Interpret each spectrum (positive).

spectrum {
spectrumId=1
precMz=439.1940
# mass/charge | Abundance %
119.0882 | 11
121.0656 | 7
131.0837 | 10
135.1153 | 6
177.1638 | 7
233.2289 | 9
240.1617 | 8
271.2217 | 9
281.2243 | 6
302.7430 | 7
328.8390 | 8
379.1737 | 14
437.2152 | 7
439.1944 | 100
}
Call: Tentative composition C20H32NaO9+. RT = 273 s

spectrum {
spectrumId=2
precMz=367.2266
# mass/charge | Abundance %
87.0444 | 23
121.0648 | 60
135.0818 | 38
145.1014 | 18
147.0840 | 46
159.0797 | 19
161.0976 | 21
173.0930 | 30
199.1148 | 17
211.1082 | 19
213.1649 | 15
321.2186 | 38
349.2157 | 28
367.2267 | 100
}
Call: Composition C24H31O3+; not identified further. RT = 276 s

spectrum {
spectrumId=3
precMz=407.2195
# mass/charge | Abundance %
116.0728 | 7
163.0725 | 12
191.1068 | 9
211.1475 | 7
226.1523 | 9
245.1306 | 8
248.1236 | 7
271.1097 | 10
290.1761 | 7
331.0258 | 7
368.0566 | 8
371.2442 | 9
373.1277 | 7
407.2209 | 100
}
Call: Tentative composition C24H32NaO4+. A better scan would help confirm this. RT = 276 s

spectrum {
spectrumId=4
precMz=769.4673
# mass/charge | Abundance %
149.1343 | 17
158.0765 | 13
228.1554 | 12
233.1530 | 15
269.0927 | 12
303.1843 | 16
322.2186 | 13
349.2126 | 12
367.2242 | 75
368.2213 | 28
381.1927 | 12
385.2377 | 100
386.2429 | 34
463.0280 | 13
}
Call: Tentative composition C48H65O8+. A better scan would help confirm this. RT = 276 s.
Assigned peaks: 233.1530 = C15H21O2+ | 367.2242 = C24H31O3+ | 385.2377 = C24H33O4+

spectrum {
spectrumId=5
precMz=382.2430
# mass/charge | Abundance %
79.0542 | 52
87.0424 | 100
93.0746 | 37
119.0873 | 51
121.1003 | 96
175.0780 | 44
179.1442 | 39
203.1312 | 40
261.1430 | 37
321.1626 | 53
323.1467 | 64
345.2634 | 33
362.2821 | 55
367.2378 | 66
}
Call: Fragments with one fitting formula: 121.1003 C9H13+, 79.0542 C6H7+. RT = 278 s

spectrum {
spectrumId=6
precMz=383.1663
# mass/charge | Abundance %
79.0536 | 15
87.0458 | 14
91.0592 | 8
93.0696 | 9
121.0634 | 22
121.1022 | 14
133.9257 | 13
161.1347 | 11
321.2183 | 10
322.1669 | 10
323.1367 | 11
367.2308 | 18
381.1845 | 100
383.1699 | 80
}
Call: Fragments with one fitting formula: 93.0696 C7H9+, 79.0536 C6H7+. RT = 278 s

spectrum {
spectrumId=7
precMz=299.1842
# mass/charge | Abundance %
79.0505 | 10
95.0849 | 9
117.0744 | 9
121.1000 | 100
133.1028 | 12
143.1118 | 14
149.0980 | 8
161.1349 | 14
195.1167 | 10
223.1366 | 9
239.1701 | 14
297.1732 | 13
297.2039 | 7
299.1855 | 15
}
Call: Ion C16H27O5+, likely [M+H]+ of C16H26O5; structure open. A better scan would help confirm this. RT = 279 s.
Assigned peaks: 95.0849 = C7H11+ | 121.1000 = C9H13+ | 195.1167 = C15H15+ | 299.1855 = C16H27O5+ (precursor)
Ranked candidates for C16H26O5 [M+H]+: 18% CC(=O)OCCCC(=O)C1(C)CC(OC(C)=O)CC1(C)C | 17% COC1OC(OC(C)=O)C23OCCC2C(C)CCC3C1C | 65% something else

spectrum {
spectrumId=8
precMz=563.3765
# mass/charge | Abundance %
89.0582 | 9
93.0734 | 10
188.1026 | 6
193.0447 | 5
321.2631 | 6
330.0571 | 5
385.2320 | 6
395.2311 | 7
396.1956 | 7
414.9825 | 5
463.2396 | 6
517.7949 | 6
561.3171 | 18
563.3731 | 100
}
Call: Composition C27H56NaO10+; not identified further. Another ion of the same compound would help confirm this. RT = 280 s

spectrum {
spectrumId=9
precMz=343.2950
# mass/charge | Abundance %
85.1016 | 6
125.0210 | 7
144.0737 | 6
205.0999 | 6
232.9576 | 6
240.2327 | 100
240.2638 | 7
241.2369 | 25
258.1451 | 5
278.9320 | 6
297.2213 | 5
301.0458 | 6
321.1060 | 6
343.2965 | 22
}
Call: Composition C19H39N2O3+; not identified further. Class: Carboxylic acids and derivatives. A better scan would help confirm this. RT = 281 s.
Assigned peaks: 85.1016 = C6H13+ | 240.2327 = C15H30NO+ | 343.2965 = C19H39N2O3+ (precursor)

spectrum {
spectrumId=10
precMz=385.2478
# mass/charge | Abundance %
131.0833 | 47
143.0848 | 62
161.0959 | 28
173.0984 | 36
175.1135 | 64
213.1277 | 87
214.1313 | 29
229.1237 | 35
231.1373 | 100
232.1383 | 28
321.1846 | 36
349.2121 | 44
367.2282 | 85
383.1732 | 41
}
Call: Fragments with one fitting formula: 143.0848 C11H11+. RT = 281 s

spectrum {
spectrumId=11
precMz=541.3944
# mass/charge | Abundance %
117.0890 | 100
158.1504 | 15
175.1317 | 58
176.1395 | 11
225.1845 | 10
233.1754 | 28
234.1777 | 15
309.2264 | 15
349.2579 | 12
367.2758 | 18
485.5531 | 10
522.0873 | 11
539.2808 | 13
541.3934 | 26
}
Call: Composition C27H57O10+; not identified further. Some main peaks are unassigned, so the spectrum may be mixed. RT = 281 s

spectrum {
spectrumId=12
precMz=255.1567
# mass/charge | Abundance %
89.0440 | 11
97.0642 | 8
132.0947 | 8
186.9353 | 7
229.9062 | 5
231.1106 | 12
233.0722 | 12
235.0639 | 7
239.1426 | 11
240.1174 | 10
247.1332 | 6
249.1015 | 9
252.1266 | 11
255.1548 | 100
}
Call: Tentative composition C12H24NaO4+. A better scan would help confirm this. RT = 283 s

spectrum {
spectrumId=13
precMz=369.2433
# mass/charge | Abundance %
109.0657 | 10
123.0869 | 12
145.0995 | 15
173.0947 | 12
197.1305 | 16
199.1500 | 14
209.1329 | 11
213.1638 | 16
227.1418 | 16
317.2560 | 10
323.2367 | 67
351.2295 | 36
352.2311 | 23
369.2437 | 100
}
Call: Tentative composition C24H33O3+. RT = 284 s.
Assigned peaks: 173.0947 = C12H13O+ | 209.1329 = C16H17+ | 213.1638 = C16H21+ | 227.1418 = C16H19O+ | 323.2367 = C23H31O+ | 351.2295 = C24H31O2+ | 369.2437 = C24H33O3+ (precursor)

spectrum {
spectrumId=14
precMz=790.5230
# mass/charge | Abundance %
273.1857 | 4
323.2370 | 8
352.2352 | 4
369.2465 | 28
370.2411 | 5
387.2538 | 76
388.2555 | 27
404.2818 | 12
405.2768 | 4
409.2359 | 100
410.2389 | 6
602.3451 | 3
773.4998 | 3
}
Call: Tentative composition C48H72NO8+. Another ion of the same compound would help confirm this. RT = 285 s.
Assigned peaks: 323.2370 = C23H31O+ | 369.2465 = C17H37O8+ | 370.2411 = C16H36NO8+ | 387.2538 = C24H35O4+ | 405.2768 = C28H37O2+ | 409.2359 = C26H33O4+

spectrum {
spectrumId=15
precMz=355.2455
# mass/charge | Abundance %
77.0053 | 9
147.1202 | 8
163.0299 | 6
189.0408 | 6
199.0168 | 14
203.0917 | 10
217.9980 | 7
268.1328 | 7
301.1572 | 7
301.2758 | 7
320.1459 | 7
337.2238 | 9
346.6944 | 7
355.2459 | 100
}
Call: Composition C18H36NaO5+; not identified further. Another ion of the same compound would help confirm this. RT = 286 s

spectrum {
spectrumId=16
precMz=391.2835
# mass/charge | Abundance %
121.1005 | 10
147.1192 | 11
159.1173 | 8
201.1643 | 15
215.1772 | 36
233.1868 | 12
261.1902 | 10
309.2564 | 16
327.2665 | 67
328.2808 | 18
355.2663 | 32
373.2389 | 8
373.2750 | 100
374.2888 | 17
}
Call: Composition C24H39O4+; not identified further. A better scan would help confirm this. RT = 287 s.
Assigned peaks: 121.1005 = C9H13+ | 159.1173 = C12H15+ | 201.1643 = C15H21+ | 309.2564 = C23H33+ | 327.2665 = C23H35O+ | 373.2750 = C24H37O3+

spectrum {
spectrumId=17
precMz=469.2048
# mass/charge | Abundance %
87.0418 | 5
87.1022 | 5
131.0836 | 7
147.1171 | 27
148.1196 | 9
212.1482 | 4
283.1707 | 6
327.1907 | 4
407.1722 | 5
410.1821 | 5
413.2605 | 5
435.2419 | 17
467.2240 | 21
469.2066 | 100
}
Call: Tentative composition C21H34NaO10+. A better scan would help confirm this. RT = 292 s

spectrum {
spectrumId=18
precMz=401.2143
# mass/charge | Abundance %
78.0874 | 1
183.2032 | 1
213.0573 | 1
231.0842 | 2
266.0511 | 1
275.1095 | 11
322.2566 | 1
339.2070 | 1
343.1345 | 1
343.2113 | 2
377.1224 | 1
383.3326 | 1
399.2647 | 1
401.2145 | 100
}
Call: Ion C18H34NaO8+, likely [M+Na]+ of C18H34O8; structure open. Class: Carboxylic acids and derivatives. A better scan would help confirm this. RT = 294 s.
Assigned peaks: 231.0842 = C8H16NaO6+ | 275.1095 = C10H20NaO7+ | 343.1345 = C14H24NaO8+ | 343.2113 = C18H31O6+ | 401.2145 = C18H34NaO8+ (precursor)
Ranked candidates for C18H34O8 [M+Na]+: 44% CCCCCCCC(=O)OCCOCCOCCOCCOCC(=O)O | 23% CCCCC(CC)C(=O)OCCOCCOCCOCCOCC(=O)O | 33% something else

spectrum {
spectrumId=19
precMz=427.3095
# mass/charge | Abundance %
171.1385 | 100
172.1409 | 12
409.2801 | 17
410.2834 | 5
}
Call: Ranked ion formulas (unconfirmed): C22H43N4O2S+ (55% of fragment height). Fragments with one fitting formula: 171.1385 C10H19O2+. RT = 294 s

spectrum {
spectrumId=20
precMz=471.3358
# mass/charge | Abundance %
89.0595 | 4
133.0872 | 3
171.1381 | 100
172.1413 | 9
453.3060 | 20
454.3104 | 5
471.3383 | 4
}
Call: Ranked ion formulas (unconfirmed): C24H47N4O3S+ (60% of fragment height). Fragments with one fitting formula: 171.1381 C10H19O2+. RT = 295 s

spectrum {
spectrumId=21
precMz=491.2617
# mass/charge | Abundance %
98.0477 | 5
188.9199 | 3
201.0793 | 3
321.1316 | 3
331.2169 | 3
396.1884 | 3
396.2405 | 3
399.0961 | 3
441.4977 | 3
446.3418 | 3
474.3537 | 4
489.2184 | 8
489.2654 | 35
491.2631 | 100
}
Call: Tentative composition C25H40NaO8+. A better scan would help confirm this. RT = 295 s

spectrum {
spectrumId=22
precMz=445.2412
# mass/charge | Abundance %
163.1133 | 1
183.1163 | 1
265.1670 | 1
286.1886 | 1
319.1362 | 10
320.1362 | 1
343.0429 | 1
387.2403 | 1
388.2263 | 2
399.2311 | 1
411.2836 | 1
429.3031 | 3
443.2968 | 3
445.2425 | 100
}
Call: Tentative composition C20H38NaO9+. A better scan would help confirm this. RT = 297 s.
Assigned peaks: 183.1163 = C14H15+ | 445.2425 = C20H38NaO9+ (precursor)
Ranked candidates for C20H38O9 [M+Na]+: 6% CCCCC(CC)C(=O)OCCOCCOCCOCCOCCOCC(=O)O | 6% CCCCCCCC(=O)OCCOCCOCCOCCOCCOCC(=O)O | 88% something else

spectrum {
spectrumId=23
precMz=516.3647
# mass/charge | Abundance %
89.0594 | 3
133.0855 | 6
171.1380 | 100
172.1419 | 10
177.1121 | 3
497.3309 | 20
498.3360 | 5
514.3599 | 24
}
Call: Ranked ion formulas (unconfirmed): C26H50N3O7+ (57% of fragment height). Fragments with one fitting formula: 171.1380 C10H19O2+. RT = 297 s

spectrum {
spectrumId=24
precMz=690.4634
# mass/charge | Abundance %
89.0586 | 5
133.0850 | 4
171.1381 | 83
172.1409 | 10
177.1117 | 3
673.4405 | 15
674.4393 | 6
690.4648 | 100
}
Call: [M+NH4]+ of C32H64O14, probably CCCCCCCC(=O)OCCOCCOCCOCCOCCOCCOCCOCCOCCOCCOCCOCCO. RT = 300 s.
Assigned peaks: 89.0586 = C4H9O2+ from *CCOCCO | 133.0850 = C6H13O3+ from *CCOCCOCCO | 171.1381 = C10H19O2+ from *CCOC(=O)CCCCCCC | 690.4648 = C32H68NO14+ (precursor)
Ranked candidates for C32H64O14 [M+NH4]+: 78% CCCCCCCC(=O)OCCOCCOCCOCCOCCOCCOCCOCCOCCOCCOCCOCCO | 22% something else

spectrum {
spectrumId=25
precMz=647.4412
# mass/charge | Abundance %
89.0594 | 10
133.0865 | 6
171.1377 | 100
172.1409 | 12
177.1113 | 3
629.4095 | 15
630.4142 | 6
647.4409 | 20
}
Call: Ranked ion formulas (unconfirmed): C40H59N2O5+ (76% of fragment height); C32H63N4O7S+ (80% of fragment height). Fragments with one fitting formula: 133.0865 C6H13O3+, 89.0594 C4H9O2+. RT = 300 s

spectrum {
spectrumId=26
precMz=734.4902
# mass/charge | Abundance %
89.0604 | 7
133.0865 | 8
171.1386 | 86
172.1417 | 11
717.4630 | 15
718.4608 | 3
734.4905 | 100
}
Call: [M+NH4]+ of C34H68O15, probably CCCCCCCC(=O)OCCOCCOCCOCCOCCOCCOCCOCCOCCOCCOCCOCCOCCO. RT = 301 s.
Assigned peaks: 89.0604 = C4H9O2+ from *CCOCCO | 133.0865 = C6H13O3+ from *CCOCCOCCO | 171.1386 = C10H19O2+ from *CCOC(=O)CCCCCCC | 717.4630 = C34H69O15+ | 718.4608 = C33H68NO15+ | 734.4905 = C34H72NO15+ (precursor)
Ranked candidates for C34H68O15 [M+NH4]+: 74% CCCCCCCC(=O)OCCOCCOCCOCCOCCOCCOCCOCCOCCOCCOCCOCCOCCO | 4% CCCCC(CC)C(=O)OCCOCCOCCOCCOCCOCCOCCOCCOCCOCCOCCOCCOCCO | 22% something else

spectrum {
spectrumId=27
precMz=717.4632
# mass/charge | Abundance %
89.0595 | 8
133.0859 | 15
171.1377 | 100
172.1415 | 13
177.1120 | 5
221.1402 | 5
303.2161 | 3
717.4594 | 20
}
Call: [M+H]+ of C34H68O15, probably CCCCCCCC(=O)OCCOCCOCCOCCOCCOCCOCCOCCOCCOCCOCCOCCOCCO. RT = 301 s.
Assigned peaks: 89.0595 = C4H9O2+ from *CCOCCO | 133.0859 = C6H13O3+ from *CCOCCOCCO | 171.1377 = C10H19O2+ from *CCOC(=O)CCCCCCC | 177.1120 = C8H17O4+ from *CCOCCOCCOCCO | 717.4594 = C34H69O15+ (precursor)
Ranked candidates for C34H68O15 [M+H]+: 75% CCCCCCCC(=O)OCCOCCOCCOCCOCCOCCOCCOCCOCCOCCOCCOCCOCCO | 25% something else

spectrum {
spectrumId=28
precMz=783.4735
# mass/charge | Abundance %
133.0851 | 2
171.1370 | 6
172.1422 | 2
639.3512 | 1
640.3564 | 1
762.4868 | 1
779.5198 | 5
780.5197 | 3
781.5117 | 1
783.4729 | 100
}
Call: [M+Na]+ of C36H72O16; best candidate, uncertain: CCCCCCCC(=O)OCCOCCOCCOCCOCCOCCOCCOCCOCCOCCOCCOCCOCCOCCO. RT = 302 s

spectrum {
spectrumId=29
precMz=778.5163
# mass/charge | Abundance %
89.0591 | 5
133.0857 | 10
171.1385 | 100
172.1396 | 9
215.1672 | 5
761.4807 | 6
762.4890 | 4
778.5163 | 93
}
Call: [M+NH4]+ of C36H72O16, probably CCCCCCCC(=O)OCCOCCOCCOCCOCCOCCOCCOCCOCCOCCOCCOCCOCCOCCO. RT = 302 s.
Assigned peaks: 89.0591 = C4H9O2+ from *CCOCCO | 133.0857 = C6H13O3+ from *CCOCCOCCO | 171.1385 = C10H19O2+ from *CCOC(=O)CCCCCCC | 778.5163 = C36H76NO16+ (precursor)
Ranked candidates for C36H72O16 [M+NH4]+: 71% CCCCCCCC(=O)OCCOCCOCCOCCOCCOCCOCCOCCOCCOCCOCCOCCOCCOCCO | 4% CCCCC(CC)C(=O)OCCOCCOCCOCCOCCOCCOCCOCCOCCOCCOCCOCCOCCOCCO | 25% something else

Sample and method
Organism or sample type: Homo sapiens
Instrument: maXis impact HD
Preparation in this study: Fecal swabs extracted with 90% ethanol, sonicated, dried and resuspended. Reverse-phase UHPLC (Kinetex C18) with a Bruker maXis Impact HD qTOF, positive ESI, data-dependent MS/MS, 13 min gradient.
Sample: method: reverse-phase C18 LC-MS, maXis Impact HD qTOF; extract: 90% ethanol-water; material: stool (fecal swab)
Data set: American Gut Phase 1 - Metabolomics
Repository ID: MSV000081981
